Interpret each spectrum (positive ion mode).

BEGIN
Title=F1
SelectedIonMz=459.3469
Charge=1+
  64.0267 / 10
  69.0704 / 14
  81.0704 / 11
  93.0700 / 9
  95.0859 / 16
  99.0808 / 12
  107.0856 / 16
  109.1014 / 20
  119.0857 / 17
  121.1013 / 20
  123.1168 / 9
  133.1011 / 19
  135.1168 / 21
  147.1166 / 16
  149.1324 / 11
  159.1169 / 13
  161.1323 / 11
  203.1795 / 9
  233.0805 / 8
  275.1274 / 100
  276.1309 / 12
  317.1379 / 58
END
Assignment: By mass alone: 161.1323 C12H17+, 159.1169 C12H15+, 149.1324 C11H17+, 147.1166 C11H15+, 135.1168 C10H15+, 123.1168 C9H15+, 119.0857 C9H11+, 109.1014 C8H13+, 107.0856 C8H11+, 99.0808 C6H11O+, 95.0859 C7H11+, 93.0700 C7H9+, 81.0704 C6H9+, 69.0704 C5H9+. No formula scored well. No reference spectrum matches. Retention time: 6.4 min.

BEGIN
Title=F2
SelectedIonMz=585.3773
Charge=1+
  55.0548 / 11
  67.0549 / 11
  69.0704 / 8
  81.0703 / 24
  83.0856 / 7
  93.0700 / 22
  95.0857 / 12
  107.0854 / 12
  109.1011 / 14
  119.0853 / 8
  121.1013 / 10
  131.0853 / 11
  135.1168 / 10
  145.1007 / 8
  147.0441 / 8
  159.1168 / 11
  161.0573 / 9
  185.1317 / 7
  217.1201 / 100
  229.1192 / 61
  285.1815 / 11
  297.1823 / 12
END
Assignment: By mass alone: 159.1168 C12H15+, 135.1168 C10H15+, 131.0853 C10H11+, 119.0853 C9H11+, 109.1011 C8H13+, 107.0854 C8H11+, 95.0857 C7H11+, 93.0700 C7H9+, 83.0856 C6H11+, 81.0703 C6H9+, 69.0704 C5H9+, 67.0549 C5H7+, 55.0548 C4H7+. No formula scored well. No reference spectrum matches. Retention time: 6.5 min.

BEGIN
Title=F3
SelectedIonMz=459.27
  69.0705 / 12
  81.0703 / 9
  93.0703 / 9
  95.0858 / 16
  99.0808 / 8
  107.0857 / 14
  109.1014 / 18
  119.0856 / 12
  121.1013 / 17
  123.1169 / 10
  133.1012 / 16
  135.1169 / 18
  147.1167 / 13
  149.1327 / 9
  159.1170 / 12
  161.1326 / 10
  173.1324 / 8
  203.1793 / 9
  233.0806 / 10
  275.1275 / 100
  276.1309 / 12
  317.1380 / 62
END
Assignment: By mass alone: 173.1324 C13H17+, 161.1326 C12H17+, 159.1170 C12H15+, 149.1327 C11H17+, 147.1167 C11H15+, 135.1169 C10H15+, 123.1169 C9H15+, 119.0856 C9H11+, 109.1014 C8H13+, 107.0857 C8H11+, 99.0808 C6H11O+, 95.0858 C7H11+, 93.0703 C7H9+, 81.0703 C6H9+, 69.0705 C5H9+. No formula scored well. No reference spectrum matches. Retention time: 6.4 min.

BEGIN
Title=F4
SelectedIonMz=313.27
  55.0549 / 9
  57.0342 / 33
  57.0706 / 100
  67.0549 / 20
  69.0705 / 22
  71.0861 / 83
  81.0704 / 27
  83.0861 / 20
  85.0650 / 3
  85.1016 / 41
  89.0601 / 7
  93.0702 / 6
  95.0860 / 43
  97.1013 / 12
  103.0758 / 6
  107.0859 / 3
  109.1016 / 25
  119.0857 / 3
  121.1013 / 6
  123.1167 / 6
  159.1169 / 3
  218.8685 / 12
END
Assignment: By mass alone: 109.1016 C8H13+, 103.0758 C5H11O2+, 97.1013 C7H13+, 95.0860 C7H11+, 93.0702 C7H9+, 89.0601 C4H9O2+, 85.1016 C6H13+, 83.0861 C6H11+, 81.0704 C6H9+, 71.0861 C5H11+, 69.0705 C5H9+, 67.0549 C5H7+, 57.0706 C4H9+, 57.0342 C3H5O+, 55.0549 C4H7+. No formula scored well. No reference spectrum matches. Retention time: 6.4 min.

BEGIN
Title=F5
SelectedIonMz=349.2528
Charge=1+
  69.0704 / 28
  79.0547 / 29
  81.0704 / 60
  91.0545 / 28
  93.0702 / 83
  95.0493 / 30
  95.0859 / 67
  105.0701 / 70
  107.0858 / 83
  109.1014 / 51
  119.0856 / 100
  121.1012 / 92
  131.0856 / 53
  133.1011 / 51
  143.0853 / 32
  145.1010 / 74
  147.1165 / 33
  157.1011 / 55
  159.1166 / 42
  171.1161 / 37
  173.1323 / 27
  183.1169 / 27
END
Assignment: By mass alone: 173.1323 C13H17+, 159.1166 C12H15+, 157.1011 C12H13+, 147.1165 C11H15+, 145.1010 C11H13+, 143.0853 C11H11+, 131.0856 C10H11+, 119.0856 C9H11+, 109.1014 C8H13+, 107.0858 C8H11+, 105.0701 C8H9+, 95.0859 C7H11+, 95.0493 C6H7O+, 93.0702 C7H9+, 91.0545 C7H7+, 81.0704 C6H9+, 79.0547 C6H7+, 69.0704 C5H9+. Commonly read as 91.0545 (benzyl or tropylium), though other structures fit. No formula scored well. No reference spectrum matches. Retention time: 6.4 min.

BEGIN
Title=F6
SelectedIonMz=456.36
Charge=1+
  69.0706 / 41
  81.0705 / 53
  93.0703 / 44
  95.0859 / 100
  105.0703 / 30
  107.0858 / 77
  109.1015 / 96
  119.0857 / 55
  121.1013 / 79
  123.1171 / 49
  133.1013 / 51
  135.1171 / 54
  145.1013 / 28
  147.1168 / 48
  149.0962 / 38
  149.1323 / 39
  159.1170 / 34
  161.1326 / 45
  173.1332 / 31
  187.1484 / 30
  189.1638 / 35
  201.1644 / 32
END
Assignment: By mass alone: 173.1332 C13H17+, 161.1326 C12H17+, 159.1170 C12H15+, 149.1323 C11H17+, 149.0962 C10H13O+, 147.1168 C11H15+, 145.1013 C11H13+, 135.1171 C10H15+, 123.1171 C9H15+, 119.0857 C9H11+, 109.1015 C8H13+, 107.0858 C8H11+, 105.0703 C8H9+, 95.0859 C7H11+, 93.0703 C7H9+, 81.0705 C6H9+, 69.0706 C5H9+. No formula scored well. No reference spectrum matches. Retention time: 6.5 min.

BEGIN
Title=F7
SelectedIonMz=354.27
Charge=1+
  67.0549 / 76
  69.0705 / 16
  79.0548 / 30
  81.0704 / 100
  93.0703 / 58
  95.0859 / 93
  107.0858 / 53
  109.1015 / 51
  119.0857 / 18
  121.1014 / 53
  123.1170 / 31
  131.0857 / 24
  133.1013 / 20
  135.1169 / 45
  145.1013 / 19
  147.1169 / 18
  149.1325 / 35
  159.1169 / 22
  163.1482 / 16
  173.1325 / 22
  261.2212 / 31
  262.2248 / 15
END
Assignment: By mass alone: 149.1325 C11H17+, 147.1169 C11H15+, 145.1013 C11H13+, 135.1169 C10H15+, 131.0857 C10H11+, 123.1170 C9H15+, 119.0857 C9H11+, 109.1015 C8H13+, 107.0858 C8H11+, 95.0859 C7H11+, 93.0703 C7H9+, 81.0704 C6H9+, 79.0548 C6H7+, 69.0705 C5H9+, 67.0549 C5H7+. No formula scored well. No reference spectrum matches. Retention time: 6.5 min.

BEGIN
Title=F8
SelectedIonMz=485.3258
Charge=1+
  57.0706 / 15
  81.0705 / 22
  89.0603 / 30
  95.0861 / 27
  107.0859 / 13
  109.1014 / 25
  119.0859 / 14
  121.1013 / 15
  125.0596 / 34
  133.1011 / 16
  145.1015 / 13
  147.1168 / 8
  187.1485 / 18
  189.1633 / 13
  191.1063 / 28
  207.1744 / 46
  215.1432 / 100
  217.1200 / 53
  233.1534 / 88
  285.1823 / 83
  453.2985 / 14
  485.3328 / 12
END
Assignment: By mass alone: 147.1168 C11H15+, 145.1015 C11H13+, 125.0596 C7H9O2+, 119.0859 C9H11+, 109.1014 C8H13+, 107.0859 C8H11+, 95.0861 C7H11+, 89.0603 C4H9O2+, 81.0705 C6H9+. Commonly read as 89.0603 (polyethylene glycol unit), though other structures fit. No formula scored well. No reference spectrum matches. Retention time: 6.5 min.

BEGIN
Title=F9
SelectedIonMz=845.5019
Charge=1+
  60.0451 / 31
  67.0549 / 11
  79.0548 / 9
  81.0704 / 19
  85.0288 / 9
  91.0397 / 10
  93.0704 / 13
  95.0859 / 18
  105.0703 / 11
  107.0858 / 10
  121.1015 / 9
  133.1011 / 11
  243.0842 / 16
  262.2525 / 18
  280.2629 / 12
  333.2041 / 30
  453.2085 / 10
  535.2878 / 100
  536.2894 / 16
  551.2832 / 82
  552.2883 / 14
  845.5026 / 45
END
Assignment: By mass alone: 107.0858 C8H11+, 105.0703 C8H9+, 95.0859 C7H11+, 93.0704 C7H9+, 91.0397 C3H7O3+, 85.0288 C4H5O2+, 81.0704 C6H9+, 79.0548 C6H7+, 67.0549 C5H7+, 60.0451 C2H6NO+. No formula scored well. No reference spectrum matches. Retention time: 6.3 min.

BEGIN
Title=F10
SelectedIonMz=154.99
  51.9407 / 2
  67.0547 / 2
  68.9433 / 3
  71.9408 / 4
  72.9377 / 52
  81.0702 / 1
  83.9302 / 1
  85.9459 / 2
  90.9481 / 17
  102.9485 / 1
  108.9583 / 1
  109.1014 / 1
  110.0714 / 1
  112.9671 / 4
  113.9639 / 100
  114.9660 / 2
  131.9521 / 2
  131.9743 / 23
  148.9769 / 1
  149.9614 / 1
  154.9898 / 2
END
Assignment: Reads as inorganic or metal-containing ion. Retention time: 6.4 min.

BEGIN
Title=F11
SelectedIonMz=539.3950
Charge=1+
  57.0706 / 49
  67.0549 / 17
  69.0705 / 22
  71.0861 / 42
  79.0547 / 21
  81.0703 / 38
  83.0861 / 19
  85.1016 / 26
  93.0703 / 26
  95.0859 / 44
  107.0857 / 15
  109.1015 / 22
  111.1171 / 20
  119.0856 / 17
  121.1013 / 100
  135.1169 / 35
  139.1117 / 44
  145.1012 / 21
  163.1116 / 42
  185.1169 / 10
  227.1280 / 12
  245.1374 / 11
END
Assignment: By mass alone: 145.1012 C11H13+, 139.1117 C9H15O+, 135.1169 C10H15+, 119.0856 C9H11+, 111.1171 C8H15+, 109.1015 C8H13+, 107.0857 C8H11+, 95.0859 C7H11+, 93.0703 C7H9+, 85.1016 C6H13+, 83.0861 C6H11+, 81.0703 C6H9+, 79.0547 C6H7+, 71.0861 C5H11+, 69.0705 C5H9+, 67.0549 C5H7+, 57.0706 C4H9+. No formula scored well. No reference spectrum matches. Retention time: 6.5 min.

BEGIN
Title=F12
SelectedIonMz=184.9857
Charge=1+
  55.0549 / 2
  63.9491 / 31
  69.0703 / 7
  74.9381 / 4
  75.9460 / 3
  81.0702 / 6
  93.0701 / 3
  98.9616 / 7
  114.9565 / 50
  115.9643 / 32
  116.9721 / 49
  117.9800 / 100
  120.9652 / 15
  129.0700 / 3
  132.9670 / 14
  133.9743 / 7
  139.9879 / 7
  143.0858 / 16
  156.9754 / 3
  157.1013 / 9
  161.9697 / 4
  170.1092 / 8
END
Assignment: Reads as inorganic or metal-containing ion. Retention time: 6.5 min.

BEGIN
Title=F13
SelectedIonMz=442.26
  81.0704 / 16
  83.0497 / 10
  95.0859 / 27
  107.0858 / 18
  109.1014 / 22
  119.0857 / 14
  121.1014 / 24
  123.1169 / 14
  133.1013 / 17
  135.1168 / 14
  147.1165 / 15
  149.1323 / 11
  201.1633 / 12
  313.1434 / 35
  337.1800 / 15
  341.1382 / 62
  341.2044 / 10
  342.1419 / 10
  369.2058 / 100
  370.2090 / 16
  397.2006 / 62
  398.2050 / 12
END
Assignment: By mass alone: 149.1323 C11H17+, 147.1165 C11H15+, 135.1168 C10H15+, 123.1169 C9H15+, 119.0857 C9H11+, 109.1014 C8H13+, 107.0858 C8H11+, 95.0859 C7H11+, 83.0497 C5H7O+, 81.0704 C6H9+. No formula scored well. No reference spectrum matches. Retention time: 6.3 min.

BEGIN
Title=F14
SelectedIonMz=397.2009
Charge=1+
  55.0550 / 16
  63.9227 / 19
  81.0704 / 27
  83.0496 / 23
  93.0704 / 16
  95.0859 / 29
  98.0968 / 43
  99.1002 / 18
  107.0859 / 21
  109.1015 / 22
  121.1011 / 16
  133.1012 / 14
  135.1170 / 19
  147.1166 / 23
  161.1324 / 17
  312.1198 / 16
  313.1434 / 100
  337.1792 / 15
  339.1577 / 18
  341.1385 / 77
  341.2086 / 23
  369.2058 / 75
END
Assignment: By mass alone: 161.1324 C12H17+, 147.1166 C11H15+, 135.1170 C10H15+, 109.1015 C8H13+, 107.0859 C8H11+, 98.0968 C6H12N+, 95.0859 C7H11+, 93.0704 C7H9+, 83.0496 C5H7O+, 81.0704 C6H9+. No formula scored well. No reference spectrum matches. Retention time: 6.4 min.

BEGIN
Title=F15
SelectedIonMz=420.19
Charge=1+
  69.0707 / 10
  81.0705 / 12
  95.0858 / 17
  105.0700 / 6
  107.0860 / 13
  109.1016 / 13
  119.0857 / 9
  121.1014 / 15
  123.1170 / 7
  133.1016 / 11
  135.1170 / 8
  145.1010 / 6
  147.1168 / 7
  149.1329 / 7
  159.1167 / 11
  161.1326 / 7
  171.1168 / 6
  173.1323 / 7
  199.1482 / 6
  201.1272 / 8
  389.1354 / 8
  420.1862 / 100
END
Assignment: By mass alone: 173.1323 C13H17+, 171.1168 C13H15+, 161.1326 C12H17+, 159.1167 C12H15+, 149.1329 C11H17+, 147.1168 C11H15+, 145.1010 C11H13+, 135.1170 C10H15+, 123.1170 C9H15+, 119.0857 C9H11+, 109.1016 C8H13+, 107.0860 C8H11+, 105.0700 C8H9+, 95.0858 C7H11+, 81.0705 C6H9+. No formula scored well. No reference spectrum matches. Retention time: 6.3 min.

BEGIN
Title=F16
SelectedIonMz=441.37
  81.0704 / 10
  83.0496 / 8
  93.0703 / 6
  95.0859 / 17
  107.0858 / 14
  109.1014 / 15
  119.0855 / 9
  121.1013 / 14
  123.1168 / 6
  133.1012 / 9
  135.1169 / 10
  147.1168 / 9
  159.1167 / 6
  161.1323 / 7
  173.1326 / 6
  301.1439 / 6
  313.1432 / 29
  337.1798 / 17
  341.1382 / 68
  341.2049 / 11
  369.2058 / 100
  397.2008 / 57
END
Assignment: By mass alone: 173.1326 C13H17+, 161.1323 C12H17+, 159.1167 C12H15+, 147.1168 C11H15+, 135.1169 C10H15+, 123.1168 C9H15+, 119.0855 C9H11+, 109.1014 C8H13+, 107.0858 C8H11+, 95.0859 C7H11+, 93.0703 C7H9+, 83.0496 C5H7O+, 81.0704 C6H9+. No formula scored well. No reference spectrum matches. Retention time: 6.3 min.

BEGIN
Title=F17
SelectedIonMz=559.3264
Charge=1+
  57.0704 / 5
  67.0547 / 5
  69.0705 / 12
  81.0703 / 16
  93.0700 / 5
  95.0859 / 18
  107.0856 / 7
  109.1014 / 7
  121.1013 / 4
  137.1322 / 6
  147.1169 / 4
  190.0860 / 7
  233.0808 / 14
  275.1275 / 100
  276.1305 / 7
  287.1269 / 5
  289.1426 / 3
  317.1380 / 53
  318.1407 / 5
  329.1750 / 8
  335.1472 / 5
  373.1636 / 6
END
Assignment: By mass alone: 137.1322 C10H17+, 109.1014 C8H13+, 107.0856 C8H11+, 95.0859 C7H11+, 81.0703 C6H9+, 69.0705 C5H9+, 57.0704 C4H9+. No formula scored well. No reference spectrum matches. Retention time: 6.5 min.

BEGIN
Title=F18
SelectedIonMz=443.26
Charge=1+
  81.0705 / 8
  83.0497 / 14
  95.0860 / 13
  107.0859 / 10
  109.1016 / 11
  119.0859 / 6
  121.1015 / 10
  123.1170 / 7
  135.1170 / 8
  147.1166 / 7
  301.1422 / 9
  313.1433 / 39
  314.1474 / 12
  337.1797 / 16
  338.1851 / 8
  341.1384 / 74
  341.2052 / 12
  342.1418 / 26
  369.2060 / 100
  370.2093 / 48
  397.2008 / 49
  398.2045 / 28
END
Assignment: By mass alone: 147.1166 C11H15+, 135.1170 C10H15+, 123.1170 C9H15+, 119.0859 C9H11+, 109.1016 C8H13+, 107.0859 C8H11+, 95.0860 C7H11+, 83.0497 C5H7O+, 81.0705 C6H9+. No formula scored well. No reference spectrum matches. Retention time: 6.3 min.

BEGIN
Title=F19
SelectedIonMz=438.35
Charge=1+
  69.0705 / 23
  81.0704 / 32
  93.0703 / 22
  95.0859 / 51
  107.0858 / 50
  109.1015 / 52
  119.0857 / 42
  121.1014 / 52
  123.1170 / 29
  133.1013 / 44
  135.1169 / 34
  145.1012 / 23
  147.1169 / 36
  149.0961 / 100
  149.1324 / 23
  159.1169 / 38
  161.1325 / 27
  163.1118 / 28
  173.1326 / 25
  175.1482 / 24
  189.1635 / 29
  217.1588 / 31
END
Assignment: By mass alone: 173.1326 C13H17+, 163.1118 C11H15O+, 161.1325 C12H17+, 159.1169 C12H15+, 149.1324 C11H17+, 149.0961 C10H13O+, 147.1169 C11H15+, 145.1012 C11H13+, 135.1169 C10H15+, 123.1170 C9H15+, 119.0857 C9H11+, 109.1015 C8H13+, 107.0858 C8H11+, 95.0859 C7H11+, 93.0703 C7H9+, 81.0704 C6H9+, 69.0705 C5H9+. No formula scored well. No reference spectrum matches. Retention time: 6.4 min.

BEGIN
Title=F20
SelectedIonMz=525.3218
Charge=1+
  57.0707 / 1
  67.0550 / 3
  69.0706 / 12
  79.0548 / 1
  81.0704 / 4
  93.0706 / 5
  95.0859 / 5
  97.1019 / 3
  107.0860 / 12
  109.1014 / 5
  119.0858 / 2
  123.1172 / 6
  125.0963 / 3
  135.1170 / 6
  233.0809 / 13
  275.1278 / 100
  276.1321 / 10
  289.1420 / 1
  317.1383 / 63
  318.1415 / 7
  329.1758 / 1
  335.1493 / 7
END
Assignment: By mass alone: 135.1170 C10H15+, 123.1172 C9H15+, 109.1014 C8H13+, 107.0860 C8H11+, 93.0706 C7H9+, 69.0706 C5H9+. No formula scored well. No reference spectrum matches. Retention time: 6.4 min.

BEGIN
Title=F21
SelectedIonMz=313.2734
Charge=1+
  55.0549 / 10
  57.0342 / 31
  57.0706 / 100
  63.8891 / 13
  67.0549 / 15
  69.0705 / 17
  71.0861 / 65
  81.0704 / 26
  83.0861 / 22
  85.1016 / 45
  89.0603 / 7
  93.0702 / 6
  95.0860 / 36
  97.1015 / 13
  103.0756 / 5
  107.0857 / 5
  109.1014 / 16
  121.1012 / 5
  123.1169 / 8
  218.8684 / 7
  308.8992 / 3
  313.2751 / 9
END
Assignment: By mass alone: 123.1169 C9H15+, 109.1014 C8H13+, 107.0857 C8H11+, 97.1015 C7H13+, 95.0860 C7H11+, 93.0702 C7H9+, 89.0603 C4H9O2+, 85.1016 C6H13+, 83.0861 C6H11+, 81.0704 C6H9+, 71.0861 C5H11+, 69.0705 C5H9+, 67.0549 C5H7+, 55.0549 C4H7+. No formula scored well. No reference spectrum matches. Retention time: 6.5 min.

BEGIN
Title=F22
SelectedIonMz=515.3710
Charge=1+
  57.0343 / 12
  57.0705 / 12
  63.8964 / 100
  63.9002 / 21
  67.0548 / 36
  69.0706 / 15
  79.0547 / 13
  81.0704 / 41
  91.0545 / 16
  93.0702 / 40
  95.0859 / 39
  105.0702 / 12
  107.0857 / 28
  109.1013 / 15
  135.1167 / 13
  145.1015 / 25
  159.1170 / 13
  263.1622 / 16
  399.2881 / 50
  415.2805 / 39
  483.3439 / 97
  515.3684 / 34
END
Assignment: By mass alone: 159.1170 C12H15+, 145.1015 C11H13+, 135.1167 C10H15+, 109.1013 C8H13+, 107.0857 C8H11+, 105.0702 C8H9+, 95.0859 C7H11+, 93.0702 C7H9+, 91.0545 C7H7+, 81.0704 C6H9+, 79.0547 C6H7+, 69.0706 C5H9+, 67.0548 C5H7+, 57.0705 C4H9+. Commonly read as 91.0545 (benzyl or tropylium), though other structures fit. No formula scored well. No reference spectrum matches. Retention time: 6.4 min.

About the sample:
Sample origin: Euphorbiaceae
MS platform: Q-Exactive Plus
Preparation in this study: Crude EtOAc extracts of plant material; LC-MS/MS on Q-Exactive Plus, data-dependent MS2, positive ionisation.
Material: plant crude extract
Setting: New Caledonia
Method: Q-Exactive Plus, ddMS2, positive mode
Extract: ethyl acetate
Dataset: New Caledonian Euphorbiaceae part2
